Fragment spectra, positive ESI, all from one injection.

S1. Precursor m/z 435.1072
m/z 51.933[29] 58.931[29] 107.049[999][C7H7O+] 111.853[34] 122.116[29] 153.018[45][C7H5O4+] 311.055[183][C17H11O6+] 323.054[382] 324.061[39] 399.085[199] 417.096[849][C24H17O7+] 418.100[126] 435.108[519][C24H19O8+ precursor].
Likely formula C24H18O8 ([M+H]+, ion C24H19O8+). (p = 0.78). It comes off at 3.7 min.

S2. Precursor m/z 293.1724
m/z 67.055[78][C5H7+] 69.070[61][C5H9+] 81.070[148][C6H9+] 83.086[59][C6H11+] 95.085[77][C7H11+] 105.070[61][C8H9+] 107.086[80][C8H11+] 109.065[125][C7H9O+] 109.101[69][C8H13+] 119.086[91][C9H11+] 121.101[68][C9H13+] 123.080[96][C8H11O+] 133.101[97][C10H13+] 147.117[88][C11H15+] 163.112[65][C11H15O+] 275.164[60] 275.200[243] 293.172[999][C15H26NaO4+ precursor].
Likely formula C15H26O4 ([M+Na]+, ion C15H26NaO4+). (p = 0.75). It comes off at 3.9 min.

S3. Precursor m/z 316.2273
m/z 101.060[54][C5H9O2+] 103.070[22] 216.175[256][C15H22N+] 305.064[26] 316.227[999][C20H30NO2+ precursor].
Likely formula C20H29NO2 ([M+H]+, ion C20H30NO2+). (p = 0.86). It comes off at 3.8 min.

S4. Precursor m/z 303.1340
m/z 56.010[53] 138.054[114][C7H8NO2+] 141.021[80] 166.050[307][C8H8NO3+] 190.855[79] 257.128[311][C15H17N2O2+] 272.115[191][C15H16N2O3+•] 285.123[179][C16H17N2O3+] 303.133[999][C16H19N2O4+ precursor].
Likely formula C16H18N2O4 ([M+H]+, ion C16H19N2O4+). (p = 0.81). It comes off at 3.8 min.

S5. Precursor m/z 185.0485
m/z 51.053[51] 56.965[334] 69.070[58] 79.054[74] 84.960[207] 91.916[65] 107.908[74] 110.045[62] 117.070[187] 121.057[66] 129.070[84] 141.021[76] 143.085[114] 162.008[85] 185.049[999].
Small ions: 79.054 C6H7+. Formula: undetermined. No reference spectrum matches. It comes off at 4.1 min.

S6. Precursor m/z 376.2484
m/z 87.044[128][C4H7O2+] 97.128[40] 272.202[313][C18H26NO+] 290.211[221][C18H28NO2+] 376.249[999][C22H34NO4+ precursor].
Ion formula probably C22H34NO4+. (p = 0.70). It comes off at 4.1 min.

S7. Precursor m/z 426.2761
m/z 55.055[39][C4H7+] 66.967[31] 71.061[29] 83.086[115][C6H11+] 113.107[32] 122.096[218][C8H12N+] 126.091[119][C7H12NO+] 134.096[43][C9H12N+] 180.102[42][C10H14NO2+] 202.000[33] 230.770[31] 272.151[43] 300.184[113][C18H24N2O2+•] 301.191[917][C18H25N2O2+] 301.224[48] 302.196[112] 303.171[55][C17H23N2O3+] 426.276[999][C25H36N3O3+ precursor].
Ion formula probably C25H36N3O3+. (p = 0.69). It comes off at 4.1 min.

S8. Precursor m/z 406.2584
m/z 55.055[56][C4H7+] 101.060[61][C5H9O2+] 248.174[46] 288.195[47][C18H26NO2+] 306.207[123][C18H28NO3+] 406.259[999][C23H36NO5+ precursor].
Ion formula probably C23H36NO5+. A better scan would help confirm this. (p = 0.69). It comes off at 3.7 min.

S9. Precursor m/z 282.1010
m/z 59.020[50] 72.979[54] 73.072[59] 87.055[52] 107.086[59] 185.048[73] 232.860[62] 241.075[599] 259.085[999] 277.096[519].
Likely metal adduct ion. (p = 0.75). It comes off at 3.7 min.

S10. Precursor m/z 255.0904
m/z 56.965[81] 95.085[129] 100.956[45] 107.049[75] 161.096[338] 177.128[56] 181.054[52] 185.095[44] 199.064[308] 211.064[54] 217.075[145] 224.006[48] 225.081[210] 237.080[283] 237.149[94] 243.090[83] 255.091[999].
Losses from the precursor: H2O to 237.080. Small ions: 107.049 C7H7O+, 95.085 C7H11+. Formula: undetermined. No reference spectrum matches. It comes off at 4.1 min.

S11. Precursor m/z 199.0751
m/z 63.929[53] 81.950[61] 84.022[57] 95.946[67] 135.117[70] 153.070[110][C12H9+] 157.065[152][C11H9O+] 157.101[111] 171.080[125][C12H11O+] 181.065[518][C13H9O+] 182.070[94] 199.075[999][C13H11O2+ precursor].
Likely formula C13H10O2 ([M+H]+, ion C13H11O2+). A better scan would help confirm this. (p = 0.76). It comes off at 3.7 min.
Candidates for C13H10O2 [M+H]+, with the chance of each: 3-(2-Furanyl)-2-phenyl-2-propenal, O=CC(=Cc1ccco1)c1ccccc1 0.23; 3,4-Dihydroxyfluorene, Oc1ccc2c(c1O)-c1ccccc1C2 0.07; 1,2-Dihydroxyfluorene, Oc1ccc2c(c1O)Cc1ccccc1-2 0.05; other 0.65

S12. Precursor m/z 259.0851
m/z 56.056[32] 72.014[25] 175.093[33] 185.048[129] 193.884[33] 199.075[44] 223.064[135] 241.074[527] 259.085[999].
Likely metal adduct ion. (p = 0.90). It comes off at 3.7 min.

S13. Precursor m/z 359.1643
m/z 73.903[60] 107.049[317][C7H7O+] 131.049[83][C9H7O+] 133.065[831][C9H9O+] 145.064[152][C10H9O+] 147.080[999][C10H11O+] 239.107[811][C16H15O2+] 265.122[615][C18H17O2+] 266.128[86] 311.982[79] 316.134[84] 342.170[240].
Ion formula probably C24H23O3+. (p = 0.62). It comes off at 3.5 min.

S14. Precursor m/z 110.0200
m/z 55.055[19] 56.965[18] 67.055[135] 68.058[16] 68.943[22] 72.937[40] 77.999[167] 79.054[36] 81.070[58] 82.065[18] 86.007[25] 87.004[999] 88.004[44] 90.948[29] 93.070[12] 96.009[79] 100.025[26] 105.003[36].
Reads as magnesium adduct ion (MgC2H4N3O+). A better scan would help confirm this. (p = 0.90). It comes off at 3.8 min.

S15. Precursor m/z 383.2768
m/z 170.788[12] 246.815[9] 304.052[10] 365.267[62][C20H38NaO4+] 383.277[999][C20H40NaO5+ precursor].
Ion formula probably C20H40NaO5+. (p = 0.68). It comes off at 3.6 min.

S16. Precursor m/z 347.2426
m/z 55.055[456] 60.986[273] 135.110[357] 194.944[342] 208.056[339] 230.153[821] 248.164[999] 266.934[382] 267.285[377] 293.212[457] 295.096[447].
Ion formula probably C18H35O6+. A better scan would help confirm this. It comes off at 3.6 min.

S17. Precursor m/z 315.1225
m/z 105.070[38] 107.049[166][C7H7O+] 121.065[28] 123.044[133][C7H7O2+] 133.065[999][C9H9O+] 134.068[50] 145.065[57][C10H9O+] 149.060[124][C9H9O2+] 161.060[17] 165.055[97][C9H9O3+] 177.055[14] 203.070[17] 251.106[21] 261.091[31] 279.102[109][C18H15O3+] 297.112[151][C18H17O4+] 298.116[16] 315.123[36][C18H19O5+ precursor].
[M+H]+ of C18H18O5; a weak lead is 6-Hydroxyenterolactone, O=C1OCC(Cc2cccc(O)c2)C1Cc1cc(O)ccc1O or something close to it. Class: Furanoid lignans. (p = 0.52). It comes off at 3.5 min.
Candidates for C18H18O5 [M+H]+, with the chance of each: 5-Hydroxyenterolactone, O=C1OCC(Cc2cccc(O)c2)C1Cc1cc(O)cc(O)c1 0.26; 4'-Hydroxyenterolactone, O=C1OCC(Cc2ccc(O)c(O)c2)C1Cc1cccc(O)c1 0.10; 4-Hydroxyenterolactone, O=C1OCC(Cc2cccc(O)c2)C1Cc1ccc(O)c(O)c1 0.08; 6'-Hydroxyenterolactone, O=C1OCC(Cc2cc(O)ccc2O)C1Cc1cccc(O)c1 0.04; 6-Hydroxyenterolactone, O=C1OCC(Cc2cccc(O)c2)C1Cc1cc(O)ccc1O 0.04; other 0.48

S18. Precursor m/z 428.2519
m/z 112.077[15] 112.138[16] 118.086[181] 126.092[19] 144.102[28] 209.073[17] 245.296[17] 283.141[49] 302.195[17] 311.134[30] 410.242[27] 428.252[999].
Losses from the precursor: H2O to 410.242. Small ions: 144.102 C7H14NO2+, 126.092 C7H12NO+, 118.086 C5H12NO2+. Formula: undetermined. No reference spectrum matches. It comes off at 4.2 min.

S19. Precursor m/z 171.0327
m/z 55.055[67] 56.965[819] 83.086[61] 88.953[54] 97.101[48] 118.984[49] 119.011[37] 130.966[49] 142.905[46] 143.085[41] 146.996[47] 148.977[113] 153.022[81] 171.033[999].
Formula: undetermined. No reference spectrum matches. It comes off at 3.7 min.

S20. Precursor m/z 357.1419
m/z 70.897[42] 72.960[50] 172.033[55] 281.126[342][C15H18N2NaO2+] 282.130[69] 325.116[999][C16H18N2NaO4+] 326.118[115] 357.142[304][C17H22N2NaO5+ precursor].
Likely formula C17H22N2O5 ([M+Na]+, ion C17H22N2NaO5+). Class: Carboxylic acids and derivatives. (p = 0.80). It comes off at 3.6 min.

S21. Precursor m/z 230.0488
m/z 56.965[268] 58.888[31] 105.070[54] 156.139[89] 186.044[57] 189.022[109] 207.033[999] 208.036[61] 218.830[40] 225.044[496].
Likely siloxane background ion. (p = 0.95). It comes off at 3.6 min.

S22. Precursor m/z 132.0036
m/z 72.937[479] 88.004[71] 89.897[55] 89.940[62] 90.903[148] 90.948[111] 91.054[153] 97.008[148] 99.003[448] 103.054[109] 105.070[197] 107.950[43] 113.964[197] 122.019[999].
Formula: undetermined. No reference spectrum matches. It comes off at 4.0 min.

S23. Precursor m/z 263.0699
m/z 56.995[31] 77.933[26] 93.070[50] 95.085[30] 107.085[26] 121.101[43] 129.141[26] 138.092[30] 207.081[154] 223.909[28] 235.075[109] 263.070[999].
Ion formula probably C17H11O3+. A better scan would help confirm this. It comes off at 3.7 min.

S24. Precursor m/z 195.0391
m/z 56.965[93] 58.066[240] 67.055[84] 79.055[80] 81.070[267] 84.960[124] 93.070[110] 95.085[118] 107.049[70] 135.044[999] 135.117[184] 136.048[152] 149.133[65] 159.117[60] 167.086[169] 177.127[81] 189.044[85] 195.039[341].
Formula: undetermined. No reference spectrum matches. It comes off at 3.6 min.

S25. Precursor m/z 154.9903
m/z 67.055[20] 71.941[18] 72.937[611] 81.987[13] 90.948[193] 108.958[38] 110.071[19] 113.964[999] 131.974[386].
Likely inorganic or metal-containing ion. (p = 0.80). It comes off at 4.0 min.

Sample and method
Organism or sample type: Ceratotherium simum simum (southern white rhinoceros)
Acquired on: Q Exactive
Material: feces
Latitude and longitude as deposited: 32.88 N, 117.23 W
Method: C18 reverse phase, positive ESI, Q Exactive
Setting: zoo
Sex: female
Health: healthy
Extract: methanol-water (1:1)
Project: SD Zoo - Rhino fecal samples 2019
Keywords: Rhino, fecal
Repository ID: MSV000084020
